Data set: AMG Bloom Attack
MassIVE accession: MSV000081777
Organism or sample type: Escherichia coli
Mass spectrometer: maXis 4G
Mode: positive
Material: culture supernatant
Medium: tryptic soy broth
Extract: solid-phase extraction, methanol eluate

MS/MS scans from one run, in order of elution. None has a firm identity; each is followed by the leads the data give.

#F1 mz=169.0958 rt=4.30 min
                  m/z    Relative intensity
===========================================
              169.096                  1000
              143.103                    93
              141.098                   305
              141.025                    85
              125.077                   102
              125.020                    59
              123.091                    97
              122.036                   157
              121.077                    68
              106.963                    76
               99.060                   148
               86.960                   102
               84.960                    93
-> Best ion formula, uncertain: C8H13N2O2+. A better scan would help confirm this.

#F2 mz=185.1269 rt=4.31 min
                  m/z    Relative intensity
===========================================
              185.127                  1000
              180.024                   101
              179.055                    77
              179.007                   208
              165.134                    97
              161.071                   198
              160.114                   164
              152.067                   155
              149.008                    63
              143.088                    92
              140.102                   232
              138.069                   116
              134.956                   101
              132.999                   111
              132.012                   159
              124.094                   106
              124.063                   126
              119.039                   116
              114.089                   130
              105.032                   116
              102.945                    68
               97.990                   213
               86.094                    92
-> Best ion formula, uncertain: C9H17N2O2+. A better scan would help confirm this. Much of the strong signal is not assigned to this ion.

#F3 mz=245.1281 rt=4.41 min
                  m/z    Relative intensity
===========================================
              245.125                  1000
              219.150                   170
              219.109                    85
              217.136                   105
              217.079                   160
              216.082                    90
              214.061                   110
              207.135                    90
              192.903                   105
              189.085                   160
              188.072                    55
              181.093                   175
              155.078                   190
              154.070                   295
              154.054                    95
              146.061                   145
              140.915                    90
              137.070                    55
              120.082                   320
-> Best ion formula, uncertain: C14H17N2O2+. A better scan would help confirm this.

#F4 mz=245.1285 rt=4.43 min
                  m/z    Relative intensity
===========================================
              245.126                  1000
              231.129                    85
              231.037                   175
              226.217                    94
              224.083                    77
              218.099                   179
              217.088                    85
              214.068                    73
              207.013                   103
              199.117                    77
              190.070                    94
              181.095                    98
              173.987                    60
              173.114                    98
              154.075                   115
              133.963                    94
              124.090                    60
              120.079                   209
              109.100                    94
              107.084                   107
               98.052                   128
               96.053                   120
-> Best ion formula, uncertain: C14H17N2O2+.

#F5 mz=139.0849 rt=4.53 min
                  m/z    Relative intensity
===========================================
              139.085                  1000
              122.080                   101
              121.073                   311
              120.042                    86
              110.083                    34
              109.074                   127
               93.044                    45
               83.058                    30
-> C7H11N2O+; most likely C7H10N2O as [M+H]+. No structure assigned. Confidence 0.82.
Peaks: 93.044: C5H5N2+; 109.074: C6H9N2+; 121.073: C7H9N2+; 139.085: C7H11N2O+ (precursor)
Ranked candidates for C7H10N2O [M+H]+: N-(6-imino-2-methylcyclohexa-1,3-dien-1-yl)hydroxylamine, CC1=C(NO)C(=N)CC=C1 5%; 1-hydroxy-N,3-dimethylpyridin-2-imine, CN=c1c(C)cccn1O 3%; (5-ethenyl-1-methylimidazol-2-yl)methanol, C=Cc1cnc(CO)n1C 3%; other 89%

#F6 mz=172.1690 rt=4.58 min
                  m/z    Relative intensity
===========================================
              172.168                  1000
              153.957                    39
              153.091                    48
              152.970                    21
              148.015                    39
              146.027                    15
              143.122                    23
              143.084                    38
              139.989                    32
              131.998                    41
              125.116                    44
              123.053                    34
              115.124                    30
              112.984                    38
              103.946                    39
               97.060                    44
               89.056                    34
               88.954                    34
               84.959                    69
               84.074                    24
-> Best ion formula, uncertain: C10H22NO+. A better scan would help confirm this.

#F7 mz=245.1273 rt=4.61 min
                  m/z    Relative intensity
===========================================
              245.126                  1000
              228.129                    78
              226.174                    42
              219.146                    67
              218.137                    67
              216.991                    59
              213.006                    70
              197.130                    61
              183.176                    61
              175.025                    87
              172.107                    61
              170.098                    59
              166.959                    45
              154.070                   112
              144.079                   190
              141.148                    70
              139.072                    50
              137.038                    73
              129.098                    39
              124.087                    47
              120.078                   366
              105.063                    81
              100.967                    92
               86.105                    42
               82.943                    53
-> [M+H]+ of C14H16N2O2; a weak lead is cyclo(L-Phe-D-Pro), O=C1NC(Cc2ccccc2)C(=O)N2CCCC12 or something close to it.

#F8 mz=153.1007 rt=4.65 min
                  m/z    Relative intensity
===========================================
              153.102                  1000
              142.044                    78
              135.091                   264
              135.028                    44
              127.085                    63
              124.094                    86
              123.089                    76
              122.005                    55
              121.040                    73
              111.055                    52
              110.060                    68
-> C8H13N2O+; most likely C8H12N2O as [M+H]+. No structure assigned. A better scan would help confirm this. Confidence 0.90.
Peaks: 110.060: C6H8NO+; 111.055: C5H7N2O+; 123.089: C7H11N2+; 127.085: C6H11N2O+; 135.091: C8H11N2+; 153.102: C8H13N2O+ (precursor)
Ranked candidates for C8H12N2O [M+H]+: 2-(3,6-dimethylpyrazin-2-yl)ethanol, Cc1cnc(C)c(CCO)n1 30%; 2-(5,6-dimethylpyrazin-2-yl)ethanol, Cc1ncc(CCO)nc1C 6%; Cc1cnc(CCO)c(C)n1 (in silico) 5%; other 59%

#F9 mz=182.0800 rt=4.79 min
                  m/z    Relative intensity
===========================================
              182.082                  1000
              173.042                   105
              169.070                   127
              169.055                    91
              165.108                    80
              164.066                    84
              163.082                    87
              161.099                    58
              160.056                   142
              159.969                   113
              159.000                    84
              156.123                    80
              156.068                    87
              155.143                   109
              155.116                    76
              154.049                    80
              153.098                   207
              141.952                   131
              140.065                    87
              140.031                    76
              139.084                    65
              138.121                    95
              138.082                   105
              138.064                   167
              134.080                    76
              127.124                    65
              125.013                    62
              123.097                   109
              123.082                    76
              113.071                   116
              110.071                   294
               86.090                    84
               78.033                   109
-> Precursor loses C2H4 to 154.049, C3H6 to 140.031. By mass alone: 113.071 C5H9N2O+.

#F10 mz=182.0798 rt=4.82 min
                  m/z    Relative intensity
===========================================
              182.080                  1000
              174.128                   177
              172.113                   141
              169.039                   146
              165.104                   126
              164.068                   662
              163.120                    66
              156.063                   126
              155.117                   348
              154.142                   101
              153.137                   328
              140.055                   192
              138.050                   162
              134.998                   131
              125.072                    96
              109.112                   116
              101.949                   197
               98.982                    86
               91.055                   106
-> Best ion formula, uncertain: C9H12NO3+. A better scan would help confirm this.

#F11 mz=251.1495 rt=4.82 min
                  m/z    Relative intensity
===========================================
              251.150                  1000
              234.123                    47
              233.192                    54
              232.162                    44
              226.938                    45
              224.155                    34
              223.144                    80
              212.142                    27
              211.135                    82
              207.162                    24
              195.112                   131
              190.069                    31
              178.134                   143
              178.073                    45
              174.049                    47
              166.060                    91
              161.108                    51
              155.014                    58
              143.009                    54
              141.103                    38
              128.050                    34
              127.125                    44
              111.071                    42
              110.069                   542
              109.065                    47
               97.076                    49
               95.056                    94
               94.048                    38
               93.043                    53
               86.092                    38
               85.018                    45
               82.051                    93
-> Best ion formula, uncertain: C12H19N4O2+. Confidence 0.62.
Peaks: 93.043: C5H5N2+; 97.076: C5H9N2+; 109.065: C7H9O+; 110.069: C5H8N3+; 166.060: C7H8N3O2+; 195.112: C10H15N2O2+; 234.123: C12H16N3O2+; 251.150: C12H19N4O2+ (precursor)
Ranked candidates for C12H18N4O2 [M+H]+: Cyclo(histidyl-leucyl), CC(C)CC1NC(=O)C(Cc2cnc[nH]2)NC1=O 14%; other 86%

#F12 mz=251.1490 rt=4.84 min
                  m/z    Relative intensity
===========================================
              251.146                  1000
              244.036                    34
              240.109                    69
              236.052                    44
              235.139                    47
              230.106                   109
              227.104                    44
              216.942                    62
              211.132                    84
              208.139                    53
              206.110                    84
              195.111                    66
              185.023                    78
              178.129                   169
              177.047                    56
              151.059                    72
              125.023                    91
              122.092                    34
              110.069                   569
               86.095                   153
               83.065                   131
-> C12H19N4O2+; most likely C12H18N4O2 as [M+H]+. No structure assigned. A better scan would help confirm this. Confidence 0.78.
Peaks: 86.095: C5H12N+; 110.069: C5H8N3+; 122.092: C3H12N3O2+; 151.059: C6H7N4O+; 195.111: C10H15N2O2+; 251.146: C12H19N4O2+ (precursor)

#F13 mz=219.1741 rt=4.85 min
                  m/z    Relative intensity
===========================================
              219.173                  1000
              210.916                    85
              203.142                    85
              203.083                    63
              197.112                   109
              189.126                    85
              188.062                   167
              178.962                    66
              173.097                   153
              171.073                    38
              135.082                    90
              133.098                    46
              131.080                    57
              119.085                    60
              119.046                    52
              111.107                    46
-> Best ion formula, uncertain: C15H23O+. A better scan would help confirm this.

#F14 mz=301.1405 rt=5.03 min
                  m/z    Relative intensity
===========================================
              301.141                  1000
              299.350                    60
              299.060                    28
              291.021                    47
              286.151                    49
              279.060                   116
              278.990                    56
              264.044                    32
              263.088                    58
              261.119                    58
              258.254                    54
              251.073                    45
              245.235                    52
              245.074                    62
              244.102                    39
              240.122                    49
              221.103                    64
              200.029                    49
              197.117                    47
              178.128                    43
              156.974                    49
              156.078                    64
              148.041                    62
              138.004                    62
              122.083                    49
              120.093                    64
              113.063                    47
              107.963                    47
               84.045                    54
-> Best ion formula, uncertain: C16H22NaO4+. A better scan would help confirm this.

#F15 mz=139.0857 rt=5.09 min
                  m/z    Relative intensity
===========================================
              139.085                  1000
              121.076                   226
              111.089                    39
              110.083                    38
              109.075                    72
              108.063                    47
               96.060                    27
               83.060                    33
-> C7H11N2O+; most likely C7H10N2O as [M+H]+. No structure assigned. Confidence 0.90.
Peaks: 83.060: C4H7N2+; 109.075: C6H9N2+; 121.076: C7H9N2+; 139.085: C7H11N2O+ (precursor)
Ranked candidates for C7H10N2O [M+H]+: 2-(3-methylpyrazin-2-yl)ethanol, Cc1nccnc1CCO 23%; 2-(6-methylpyrazin-2-yl)ethanol, Cc1cncc(CCO)n1 21%; 2-(5-methylpyrazin-2-yl)ethanol, Cc1cnc(CCO)cn1 5%; 3-(2-methyl-1H-imidazol-5-yl)prop-2-en-1-ol, Cc1ncc(C=CCO)[nH]1 3%; other 48%

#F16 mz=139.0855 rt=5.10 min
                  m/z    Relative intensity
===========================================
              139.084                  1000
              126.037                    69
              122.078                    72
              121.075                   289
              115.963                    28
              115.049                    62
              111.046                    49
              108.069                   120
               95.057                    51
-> The ion is C7H11N2O+. A better scan would help confirm this.
